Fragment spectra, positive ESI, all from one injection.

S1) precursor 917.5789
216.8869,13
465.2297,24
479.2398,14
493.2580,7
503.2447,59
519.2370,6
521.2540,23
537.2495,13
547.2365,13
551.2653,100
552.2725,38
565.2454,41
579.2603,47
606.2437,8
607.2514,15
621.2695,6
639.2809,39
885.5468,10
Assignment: Peaks explained: 579.2603 C34H35N4O5+, 565.2454 C33H33N4O5+, 551.2653 C33H35N4O4+. Best ion formula, uncertain: C56H77N4O7+. Eluted at 778 s.
Possible structures for C56H76N4O7 [M+H]+ (probability): C=Cc1c(C)c2cc3nc(c4c5nc(cc6[nH]c(cc1[nH]2)c(C)c6CC)C(C)=C5C(=O)OC4(OC)C(=O)OC)C(CCC(=O)OCC=C(C)CCCC(C)CCCC(C)CCCC(C)C)C3C: 27% | C=Cc1c2[nH]c(c1C)C=C1N=C(C(=C(O)C(=O)OC)C3=NC(=CC4=NC(=C2)C(C)=C4CC)C(C)=C3C(=O)OC)C(CCC(=O)OCC=C(C)CCCC(C)CCCC(C)CCCC(C)C)C1C: 4% | something else: 69%

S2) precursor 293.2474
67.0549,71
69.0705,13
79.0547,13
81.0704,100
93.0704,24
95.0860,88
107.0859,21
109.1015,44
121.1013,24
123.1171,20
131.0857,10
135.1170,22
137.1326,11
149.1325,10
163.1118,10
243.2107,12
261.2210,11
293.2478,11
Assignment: Mass differences fit CH4O to 261.2210. Main product ions: 121.1013 C9H13+, 109.1015 C8H13+, 95.0860 C7H11+, 93.0704 C7H9+, 81.0704 C6H9+, 67.0549 C5H7+. A weak lead: FA 18:3 methyl ester, C19H32O2, [M+H]+. Eluted at 776 s.

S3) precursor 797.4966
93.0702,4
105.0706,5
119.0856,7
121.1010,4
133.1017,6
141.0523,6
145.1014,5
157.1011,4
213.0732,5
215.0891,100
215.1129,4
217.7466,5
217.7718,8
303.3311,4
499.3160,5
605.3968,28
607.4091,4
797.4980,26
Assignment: Low-mass fragments fit 133.1017 C10H13+, 119.0856 C9H11+, 105.0706 C8H9+. No confident formula. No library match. Eluted at 780 s.

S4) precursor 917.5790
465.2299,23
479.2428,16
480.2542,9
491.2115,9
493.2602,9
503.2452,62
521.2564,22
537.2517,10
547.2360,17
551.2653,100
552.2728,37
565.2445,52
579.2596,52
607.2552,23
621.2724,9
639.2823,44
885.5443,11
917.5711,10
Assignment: Assigned ions: 639.2823 C36H39N4O7+, 565.2445 C33H33N4O5+, 552.2728 C30H38N3O7+, 551.2653 C33H35N4O4+. Best ion formula, uncertain: C56H77N4O7+. Eluted at 788 s.
Possible structures for C56H76N4O7 [M+H]+ (probability): C=Cc1c(C)c2cc3nc(c4c5nc(cc6[nH]c(cc1[nH]2)c(C)c6CC)C(C)=C5C(=O)OC4(OC)C(=O)OC)C(CCC(=O)OCC=C(C)CCCC(C)CCCC(C)CCCC(C)C)C3C: 27% | C=Cc1c2[nH]c(c1C)C=C1N=C(C(=C(O)C(=O)OC)C3=NC(=CC4=NC(=C2)C(C)=C4CC)C(C)=C3C(=O)OC)C(CCC(=O)OCC=C(C)CCCC(C)CCCC(C)CCCC(C)C)C1C: 4% | something else: 69%

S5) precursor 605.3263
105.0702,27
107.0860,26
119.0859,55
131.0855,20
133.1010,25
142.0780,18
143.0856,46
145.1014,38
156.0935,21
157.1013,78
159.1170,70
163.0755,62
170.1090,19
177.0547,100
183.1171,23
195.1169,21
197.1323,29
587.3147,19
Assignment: Formula candidates: C40H45O5+, score 0.84. The first would be C40H44O5 as [M+H]+. If C40H45O5+: assigned ions: 177.0547 C10H9O3+, 163.0755 C10H11O2+, 159.1170 C12H15+, 157.1013 C12H13+. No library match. Eluted at 776 s.

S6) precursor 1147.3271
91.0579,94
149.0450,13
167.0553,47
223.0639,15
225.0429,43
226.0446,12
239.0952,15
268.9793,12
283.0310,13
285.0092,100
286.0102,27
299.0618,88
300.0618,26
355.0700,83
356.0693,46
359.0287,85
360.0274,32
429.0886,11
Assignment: Likely siloxane background ion. Eluted at 767 s.

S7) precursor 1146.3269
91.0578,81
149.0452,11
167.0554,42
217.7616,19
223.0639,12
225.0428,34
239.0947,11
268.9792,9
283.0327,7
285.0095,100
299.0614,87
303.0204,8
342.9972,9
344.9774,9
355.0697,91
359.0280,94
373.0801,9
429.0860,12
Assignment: Likely siloxane background ion. Eluted at 806 s.

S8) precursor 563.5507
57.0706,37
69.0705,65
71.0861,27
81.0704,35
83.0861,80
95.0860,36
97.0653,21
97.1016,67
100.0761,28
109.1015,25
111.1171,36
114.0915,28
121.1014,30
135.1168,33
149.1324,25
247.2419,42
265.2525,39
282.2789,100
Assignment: Assigned ions: 265.2525 C18H33O+, 247.2419 C18H31+, 97.1016 C7H13+, 83.0861 C6H11+, 69.0705 C5H9+, 57.0706 C4H9+. The ion is C36H71N2O2+. Eluted at 759 s.

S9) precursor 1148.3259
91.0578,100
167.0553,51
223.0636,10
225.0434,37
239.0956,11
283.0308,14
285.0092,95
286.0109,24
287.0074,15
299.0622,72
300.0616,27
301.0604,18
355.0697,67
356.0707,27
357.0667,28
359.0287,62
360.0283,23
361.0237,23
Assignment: Likely siloxane background ion. Eluted at 805 s.

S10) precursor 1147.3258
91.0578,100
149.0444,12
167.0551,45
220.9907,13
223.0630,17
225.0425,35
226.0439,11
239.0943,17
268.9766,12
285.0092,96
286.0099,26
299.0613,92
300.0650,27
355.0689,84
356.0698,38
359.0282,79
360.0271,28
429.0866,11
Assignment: Likely siloxane background ion. Eluted at 755 s.

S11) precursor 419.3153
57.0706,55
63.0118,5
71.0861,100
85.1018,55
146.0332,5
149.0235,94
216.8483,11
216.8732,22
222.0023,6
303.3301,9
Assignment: Low-mass fragments fit 85.1018 C6H13+, 71.0861 C5H11+, 57.0706 C4H9+. Formula candidates: C26H43O4+, score 0.86. The first would be C26H42O4 as [M+H]+. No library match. Eluted at 767 s.

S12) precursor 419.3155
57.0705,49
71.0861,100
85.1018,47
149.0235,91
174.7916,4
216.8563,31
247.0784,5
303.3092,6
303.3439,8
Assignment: Formula candidates: C26H43O4+, score 0.90. The first would be C26H42O4 as [M+H]+. If C26H43O4+: assigned ions: 149.0235 C8H5O3+, 71.0861 C5H11+. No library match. Eluted at 773 s.

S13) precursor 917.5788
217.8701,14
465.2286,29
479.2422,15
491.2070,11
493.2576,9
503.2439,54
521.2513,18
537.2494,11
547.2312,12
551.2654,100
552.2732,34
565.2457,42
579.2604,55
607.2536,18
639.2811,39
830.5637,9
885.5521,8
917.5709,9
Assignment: Assigned ions: 639.2811 C36H39N4O7+, 579.2604 C34H35N4O5+, 565.2457 C33H33N4O5+, 552.2732 C30H38N3O7+, 551.2654 C33H35N4O4+, 537.2494 C32H33N4O4+. Best ion formula, uncertain: C56H77N4O7+. Eluted at 772 s.
Possible structures for C56H76N4O7 [M+H]+ (probability): C=Cc1c(C)c2cc3nc(c4c5nc(cc6[nH]c(cc1[nH]2)c(C)c6CC)C(C)=C5C(=O)OC4(OC)C(=O)OC)C(CCC(=O)OCC=C(C)CCCC(C)CCCC(C)CCCC(C)C)C3C: 27% | C=Cc1c2[nH]c(c1C)C=C1N=C(C(=C(O)C(=O)OC)C3=NC(=CC4=NC(=C2)C(C)=C4CC)C(C)=C3C(=O)OC)C(CCC(=O)OCC=C(C)CCCC(C)CCCC(C)CCCC(C)C)C1C: 4% | something else: 69%

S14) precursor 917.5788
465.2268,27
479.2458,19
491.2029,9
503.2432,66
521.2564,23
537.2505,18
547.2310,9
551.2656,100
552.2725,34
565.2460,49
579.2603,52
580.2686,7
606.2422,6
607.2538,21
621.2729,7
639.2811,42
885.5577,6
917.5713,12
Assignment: Fragments: 551.2656 C33H35N4O4+, 503.2432 C31H35O6+. Best ion formula, uncertain: C56H77N4O7+. Eluted at 783 s.
Possible structures for C56H76N4O7 [M+H]+ (probability): C=Cc1c(C)c2cc3nc(c4c5nc(cc6[nH]c(cc1[nH]2)c(C)c6CC)C(C)=C5C(=O)OC4(OC)C(=O)OC)C(CCC(=O)OCC=C(C)CCCC(C)CCCC(C)CCCC(C)C)C3C: 27% | C=Cc1c2[nH]c(c1C)C=C1N=C(C(=C(O)C(=O)OC)C3=NC(=CC4=NC(=C2)C(C)=C4CC)C(C)=C3C(=O)OC)C(CCC(=O)OCC=C(C)CCCC(C)CCCC(C)CCCC(C)C)C1C: 4% | something else: 69%

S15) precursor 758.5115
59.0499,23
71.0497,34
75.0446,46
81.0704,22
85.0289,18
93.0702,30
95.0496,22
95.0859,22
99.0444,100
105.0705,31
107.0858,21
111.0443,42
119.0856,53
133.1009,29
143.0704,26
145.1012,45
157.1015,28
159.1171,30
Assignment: Low-mass fragments fit 145.1012 C11H13+, 119.0856 C9H11+, 111.0443 C6H7O2+, 99.0444 C5H7O2+, 75.0446 C3H7O2+. No confident formula. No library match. Eluted at 792 s.

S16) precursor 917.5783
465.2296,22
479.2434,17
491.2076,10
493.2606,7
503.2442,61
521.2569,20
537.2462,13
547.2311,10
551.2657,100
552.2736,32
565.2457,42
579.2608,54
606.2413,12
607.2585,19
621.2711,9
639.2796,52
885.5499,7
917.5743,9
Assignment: Fragment formulas: 579.2608 C34H35N4O5+, 565.2457 C33H33N4O5+, 552.2736 C30H38N3O7+, 551.2657 C33H35N4O4+, 521.2569 C32H33N4O3+, 479.2434 C29H35O6+. Best ion formula, uncertain: C56H77N4O7+. Eluted at 760 s.
Possible structures for C56H76N4O7 [M+H]+ (probability): C=Cc1c(C)c2cc3nc(c4c5nc(cc6[nH]c(cc1[nH]2)c(C)c6CC)C(C)=C5C(=O)OC4(OC)C(=O)OC)C(CCC(=O)OCC=C(C)CCCC(C)CCCC(C)CCCC(C)C)C3C: 27% | C=Cc1c2[nH]c(c1C)C=C1N=C(C(=C(O)C(=O)OC)C3=NC(=CC4=NC(=C2)C(C)=C4CC)C(C)=C3C(=O)OC)C(CCC(=O)OCC=C(C)CCCC(C)CCCC(C)CCCC(C)C)C1C: 4% | something else: 69%

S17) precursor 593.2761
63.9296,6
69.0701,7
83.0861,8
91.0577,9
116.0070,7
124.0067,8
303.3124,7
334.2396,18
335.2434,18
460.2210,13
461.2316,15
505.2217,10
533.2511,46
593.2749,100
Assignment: Best ion formula, uncertain: C35H37N4O5+. This ion alone may not settle the call. Eluted at 773 s.

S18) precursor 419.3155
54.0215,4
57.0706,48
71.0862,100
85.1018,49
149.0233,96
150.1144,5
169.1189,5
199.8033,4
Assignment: Formula candidates: C26H43O4+, score 0.80. The first would be C26H42O4 as [M+H]+. If C26H43O4+: main product ions: 149.0233 C8H5O3+, 71.0862 C5H11+. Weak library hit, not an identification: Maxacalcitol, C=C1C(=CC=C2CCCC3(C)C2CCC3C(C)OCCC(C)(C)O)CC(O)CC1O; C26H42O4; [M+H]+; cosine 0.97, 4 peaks. Eluted at 785 s.

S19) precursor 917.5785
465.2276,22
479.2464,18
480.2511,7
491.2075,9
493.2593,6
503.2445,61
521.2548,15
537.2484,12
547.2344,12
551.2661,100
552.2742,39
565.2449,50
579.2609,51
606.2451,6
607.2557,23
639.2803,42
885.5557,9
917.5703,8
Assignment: Peaks explained: 579.2609 C34H35N4O5+, 551.2661 C33H35N4O4+. Best ion formula, uncertain: C56H77N4O7+. Eluted at 794 s.
Possible structures for C56H76N4O7 [M+H]+ (probability): C=Cc1c(C)c2cc3nc(c4c5nc(cc6[nH]c(cc1[nH]2)c(C)c6CC)C(C)=C5C(=O)OC4(OC)C(=O)OC)C(CCC(=O)OCC=C(C)CCCC(C)CCCC(C)CCCC(C)C)C3C: 27% | C=Cc1c2[nH]c(c1C)C=C1N=C(C(=C(O)C(=O)OC)C3=NC(=CC4=NC(=C2)C(C)=C4CC)C(C)=C3C(=O)OC)C(CCC(=O)OCC=C(C)CCCC(C)CCCC(C)CCCC(C)C)C1C: 4% | something else: 69%

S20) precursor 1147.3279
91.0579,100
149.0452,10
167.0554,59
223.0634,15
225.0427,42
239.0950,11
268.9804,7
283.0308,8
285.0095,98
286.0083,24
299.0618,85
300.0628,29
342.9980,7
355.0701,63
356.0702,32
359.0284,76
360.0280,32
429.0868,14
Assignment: Likely siloxane background ion. Eluted at 779 s.

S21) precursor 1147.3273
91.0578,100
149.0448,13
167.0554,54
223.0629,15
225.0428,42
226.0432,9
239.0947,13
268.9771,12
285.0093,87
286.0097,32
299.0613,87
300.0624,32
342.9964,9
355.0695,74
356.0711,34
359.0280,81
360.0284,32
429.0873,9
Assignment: Likely siloxane background ion. Eluted at 798 s.

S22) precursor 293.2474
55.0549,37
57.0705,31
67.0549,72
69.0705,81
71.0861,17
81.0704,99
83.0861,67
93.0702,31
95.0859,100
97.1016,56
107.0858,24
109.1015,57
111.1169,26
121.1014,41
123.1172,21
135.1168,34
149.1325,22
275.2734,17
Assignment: Main product ions: 95.0859 C7H11+, 81.0704 C6H9+, 69.0705 C5H9+, 67.0549 C5H7+. A weak lead: FA 18:3 methyl ester, C19H32O2, [M+H]+. Eluted at 790 s.

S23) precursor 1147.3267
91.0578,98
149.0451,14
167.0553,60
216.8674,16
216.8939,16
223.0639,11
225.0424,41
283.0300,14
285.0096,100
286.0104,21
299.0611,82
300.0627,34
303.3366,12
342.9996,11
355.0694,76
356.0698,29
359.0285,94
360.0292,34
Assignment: Likely siloxane background ion. Eluted at 761 s.

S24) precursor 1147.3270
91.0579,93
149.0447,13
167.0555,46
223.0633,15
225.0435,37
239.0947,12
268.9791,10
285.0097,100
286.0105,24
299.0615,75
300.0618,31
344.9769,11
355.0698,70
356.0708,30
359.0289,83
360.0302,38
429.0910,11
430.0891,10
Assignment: Likely siloxane background ion. Eluted at 785 s.

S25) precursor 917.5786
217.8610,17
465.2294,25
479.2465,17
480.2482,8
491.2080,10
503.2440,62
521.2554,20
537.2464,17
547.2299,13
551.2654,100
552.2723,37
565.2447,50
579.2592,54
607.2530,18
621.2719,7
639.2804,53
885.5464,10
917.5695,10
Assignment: Assigned ions: 621.2719 C36H37N4O6+, 565.2447 C33H33N4O5+, 552.2723 C30H38N3O7+, 551.2654 C33H35N4O4+, 479.2465 C30H31N4O2+. Best ion formula, uncertain: C56H77N4O7+. Eluted at 766 s.
Possible structures for C56H76N4O7 [M+H]+ (probability): C=Cc1c(C)c2cc3nc(c4c5nc(cc6[nH]c(cc1[nH]2)c(C)c6CC)C(C)=C5C(=O)OC4(OC)C(=O)OC)C(CCC(=O)OCC=C(C)CCCC(C)CCCC(C)CCCC(C)C)C3C: 27% | C=Cc1c2[nH]c(c1C)C=C1N=C(C(=C(O)C(=O)OC)C3=NC(=CC4=NC(=C2)C(C)=C4CC)C(C)=C3C(=O)OC)C(CCC(=O)OCC=C(C)CCCC(C)CCCC(C)CCCC(C)C)C1C: 4% | something else: 69%

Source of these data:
Organism or sample type: Synechocystis sp. PCC 6803 substr. GT-T
Mass spectrometer: Q Exactive HF
Study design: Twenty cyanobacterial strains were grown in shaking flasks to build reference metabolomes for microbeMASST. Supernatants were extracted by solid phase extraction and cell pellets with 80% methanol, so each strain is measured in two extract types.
Material: cell pellet
Setting: shaking flask culture
Extract: 80% methanol
Dataset: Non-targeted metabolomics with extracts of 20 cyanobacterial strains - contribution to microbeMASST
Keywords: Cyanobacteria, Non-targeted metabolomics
